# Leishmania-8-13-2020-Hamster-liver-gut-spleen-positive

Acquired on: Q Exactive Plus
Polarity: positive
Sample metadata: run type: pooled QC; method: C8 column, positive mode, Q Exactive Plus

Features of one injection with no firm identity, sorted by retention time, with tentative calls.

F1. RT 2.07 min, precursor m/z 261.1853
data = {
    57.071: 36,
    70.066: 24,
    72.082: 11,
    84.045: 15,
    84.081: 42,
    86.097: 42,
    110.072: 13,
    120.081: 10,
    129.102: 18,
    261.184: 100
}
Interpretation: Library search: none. No formula scored well. Fragments with one fitting formula: 86.097 C5H12N+, 84.081 C5H10N+, 72.082 C4H10N+, 70.066 C4H8N+, 57.071 C4H9+.

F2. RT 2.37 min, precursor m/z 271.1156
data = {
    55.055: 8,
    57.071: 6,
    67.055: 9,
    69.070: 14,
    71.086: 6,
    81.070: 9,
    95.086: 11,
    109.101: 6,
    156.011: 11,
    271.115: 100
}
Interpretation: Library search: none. No formula scored well. Fragments with one fitting formula: 109.101 C8H13+, 95.086 C7H11+, 81.070 C6H9+, 71.086 C5H11+, 69.070 C5H9+, 67.055 C5H7+, 57.071 C4H9+, 55.055 C4H7+.

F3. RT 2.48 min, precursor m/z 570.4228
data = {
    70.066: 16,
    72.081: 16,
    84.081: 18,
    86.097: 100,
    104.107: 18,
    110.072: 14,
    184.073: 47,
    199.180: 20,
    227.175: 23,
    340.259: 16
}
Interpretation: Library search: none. No formula scored well. Fragments with one fitting formula: 110.072 C5H8N3+, 104.107 C5H14NO+, 86.097 C5H12N+, 84.081 C5H10N+, 72.081 C4H10N+, 70.066 C4H8N+.

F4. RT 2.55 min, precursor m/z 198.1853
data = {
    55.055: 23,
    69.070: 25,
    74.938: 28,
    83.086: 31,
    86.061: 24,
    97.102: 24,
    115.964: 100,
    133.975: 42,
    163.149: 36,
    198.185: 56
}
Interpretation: Composition C12H24NO+; not identified further.
Annotated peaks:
55.055: C4H7+ loss of C8H17NO
69.070: C5H9+ loss of C7H15NO
83.086: C6H11+ loss of C6H13NO
86.061: C4H8NO+ loss of C8H16
97.102: C7H13+ loss of C5H11NO
163.149: C12H19+ loss of H2O + NH3
198.185: C12H24NO+ precursor

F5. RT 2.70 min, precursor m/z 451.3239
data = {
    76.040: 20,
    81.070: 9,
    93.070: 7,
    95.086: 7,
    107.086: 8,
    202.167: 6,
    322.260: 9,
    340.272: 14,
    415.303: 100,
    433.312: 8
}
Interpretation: Composition C26H44NO5+; not identified further. What was isolated is the M+1 isotope of that ion.

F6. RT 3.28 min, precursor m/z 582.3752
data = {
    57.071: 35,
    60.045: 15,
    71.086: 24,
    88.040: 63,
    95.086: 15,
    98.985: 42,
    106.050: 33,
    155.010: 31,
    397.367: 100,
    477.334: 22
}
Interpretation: Composition C28H57NO9P+; not identified further.
Annotated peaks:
57.071: C4H9+
60.045: C2H6NO+
71.086: C5H11+
88.040: C3H6NO2+
95.086: C7H11+
98.985: H4O4P+
106.050: C3H8NO3+
155.010: C3H8O5P+
477.334: C25H50O6P+ loss of C3H7NO3

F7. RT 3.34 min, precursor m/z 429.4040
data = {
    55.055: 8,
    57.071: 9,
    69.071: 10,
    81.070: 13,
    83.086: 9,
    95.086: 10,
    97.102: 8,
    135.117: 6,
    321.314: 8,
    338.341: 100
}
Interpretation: Composition C25H53N2O3+; not identified further.

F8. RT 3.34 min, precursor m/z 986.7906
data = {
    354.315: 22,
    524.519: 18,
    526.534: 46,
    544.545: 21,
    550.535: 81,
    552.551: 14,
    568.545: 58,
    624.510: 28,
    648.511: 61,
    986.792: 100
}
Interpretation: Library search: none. No formula scored well.

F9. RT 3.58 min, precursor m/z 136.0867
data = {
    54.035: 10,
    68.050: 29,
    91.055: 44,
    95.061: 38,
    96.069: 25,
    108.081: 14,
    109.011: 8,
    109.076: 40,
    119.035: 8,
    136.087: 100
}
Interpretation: Composition C7H10N3+; not identified further.
Annotated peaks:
54.035: C3H4N+ loss of C4H6N2
68.050: C4H6N+ loss of C3H4N2
95.061: C5H7N2+ loss of C2H3N
109.076: C6H9N2+ loss of HCN
136.087: C7H10N3+ precursor

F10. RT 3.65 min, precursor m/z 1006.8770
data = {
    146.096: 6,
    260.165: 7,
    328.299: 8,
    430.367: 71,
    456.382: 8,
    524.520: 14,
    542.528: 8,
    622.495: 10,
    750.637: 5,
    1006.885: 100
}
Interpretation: Best ion formula, uncertain: C65H116NO6+.
Annotated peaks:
260.165: C16H22NO2+
622.495: C41H66O4+•
1006.885: C65H116NO6+ precursor

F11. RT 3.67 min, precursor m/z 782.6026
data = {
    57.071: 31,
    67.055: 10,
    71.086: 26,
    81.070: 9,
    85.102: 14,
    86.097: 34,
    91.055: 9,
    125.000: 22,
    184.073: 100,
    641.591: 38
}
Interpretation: Best ion formula, uncertain: C45H85NO7P+. This ion alone may not settle the call.
Annotated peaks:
57.071: C4H9+
67.055: C5H7+
71.086: C5H11+
81.070: C6H9+
85.102: C6H13+
86.097: C5H12N+
91.055: C7H7+
125.000: C2H6O4P+
184.073: C5H15NO4P+
641.591: C43H77O3+ loss of C2H8NO4P

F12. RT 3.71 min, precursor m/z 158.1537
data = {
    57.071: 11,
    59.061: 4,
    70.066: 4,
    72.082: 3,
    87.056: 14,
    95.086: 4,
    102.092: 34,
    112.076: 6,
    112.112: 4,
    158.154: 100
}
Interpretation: C9H20NO+; most likely C9H19NO as [M+H]+. No structure assigned.
Annotated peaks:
57.071: C4H9+ loss of C5H11NO
70.066: C4H8N+ loss of C5H12O
72.082: C4H10N+ loss of C5H10O
95.086: C7H11+ loss of C2H9NO
102.092: C5H12NO+ loss of C4H8
112.112: C7H14N+ loss of C2H6O
158.154: C9H20NO+ precursor

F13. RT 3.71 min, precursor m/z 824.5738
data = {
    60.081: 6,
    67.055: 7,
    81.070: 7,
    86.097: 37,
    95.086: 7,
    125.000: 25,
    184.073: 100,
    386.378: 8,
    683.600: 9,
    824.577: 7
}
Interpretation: Probably PC 38:5;O, C46H82NO9P, as [M+H]+.
Annotated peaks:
60.081: C3H10N+
67.055: C5H7+
81.070: C6H9+
86.097: C5H12N+
95.086: C7H11+
125.000: C2H6O4P+
184.073: C5H15NO4P+
386.378: C27H48N+
683.600: C45H79O4+ loss of CH4NO5P
824.577: C46H83NO9P+ precursor

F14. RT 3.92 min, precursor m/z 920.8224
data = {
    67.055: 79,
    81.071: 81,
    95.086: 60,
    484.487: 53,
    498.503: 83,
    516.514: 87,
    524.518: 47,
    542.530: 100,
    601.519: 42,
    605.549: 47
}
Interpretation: Best ion formula, uncertain: C57H110NO7+. This ion alone may not settle the call.
Annotated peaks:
67.055: C5H7+
81.071: C6H9+
95.086: C7H11+
516.514: C35H66NO+
542.530: C37H68NO+

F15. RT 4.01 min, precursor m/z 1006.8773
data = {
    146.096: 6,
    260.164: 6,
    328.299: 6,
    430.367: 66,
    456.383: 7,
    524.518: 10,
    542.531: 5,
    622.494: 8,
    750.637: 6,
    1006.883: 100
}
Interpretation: Best ion formula, uncertain: C65H116NO6+.
Annotated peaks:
260.164: C16H22NO2+
328.299: C23H38N+
430.367: C28H48NO2+
456.383: C30H50NO2+
622.494: C41H66O4+•
1006.883: C65H116NO6+ precursor

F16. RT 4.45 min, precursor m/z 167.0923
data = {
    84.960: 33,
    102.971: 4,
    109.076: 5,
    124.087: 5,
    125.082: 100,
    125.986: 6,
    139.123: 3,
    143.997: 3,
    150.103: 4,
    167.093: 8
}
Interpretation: C7H11N4O+; most likely C7H10N4O as [M+H]+. No structure assigned.
Annotated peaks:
109.076: C6H9N2+ loss of CH2N2O
124.087: C6H10N3+ loss of HNCO
125.082: C5H9N4+ loss of C2H2O
167.093: C7H11N4O+ precursor
Ranked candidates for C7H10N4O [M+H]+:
CC(=O)Nc1nnc(C)c(C)n1 (in silico), p=7%
CC(=O)Nc1nc(C)nc(C)n1 (in silico), p=4%
none of these, p=89%

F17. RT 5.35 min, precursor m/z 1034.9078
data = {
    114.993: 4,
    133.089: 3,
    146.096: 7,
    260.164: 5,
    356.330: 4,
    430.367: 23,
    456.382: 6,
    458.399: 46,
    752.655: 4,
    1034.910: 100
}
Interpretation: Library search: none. No formula scored well. Fragments with one fitting formula: 146.096 C10H12N+.

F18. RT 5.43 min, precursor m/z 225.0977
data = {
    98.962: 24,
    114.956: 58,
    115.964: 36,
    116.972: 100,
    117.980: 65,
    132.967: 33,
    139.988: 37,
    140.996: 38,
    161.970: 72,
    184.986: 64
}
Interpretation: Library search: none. No formula scored well.

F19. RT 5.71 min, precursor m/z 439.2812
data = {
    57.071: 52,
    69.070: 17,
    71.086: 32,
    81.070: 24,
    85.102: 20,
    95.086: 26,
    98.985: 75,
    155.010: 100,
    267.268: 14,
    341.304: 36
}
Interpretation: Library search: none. No formula scored well. Fragments with one fitting formula: 95.086 C7H11+, 85.102 C6H13+, 81.070 C6H9+, 71.086 C5H11+, 69.070 C5H9+, 57.071 C4H9+.

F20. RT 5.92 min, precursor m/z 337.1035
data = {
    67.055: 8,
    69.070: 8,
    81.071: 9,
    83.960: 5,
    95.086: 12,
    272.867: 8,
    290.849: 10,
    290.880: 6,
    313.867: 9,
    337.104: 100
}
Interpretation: Best ion formula, uncertain: C18H18NaO5+.

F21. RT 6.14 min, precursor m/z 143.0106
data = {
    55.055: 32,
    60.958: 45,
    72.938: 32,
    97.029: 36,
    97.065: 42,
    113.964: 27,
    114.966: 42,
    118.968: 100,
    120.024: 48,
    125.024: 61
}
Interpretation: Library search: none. No formula scored well.

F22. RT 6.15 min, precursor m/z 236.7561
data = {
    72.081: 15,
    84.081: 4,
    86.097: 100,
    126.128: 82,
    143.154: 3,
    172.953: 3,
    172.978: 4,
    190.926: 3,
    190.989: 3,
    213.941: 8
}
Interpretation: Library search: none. No formula scored well.
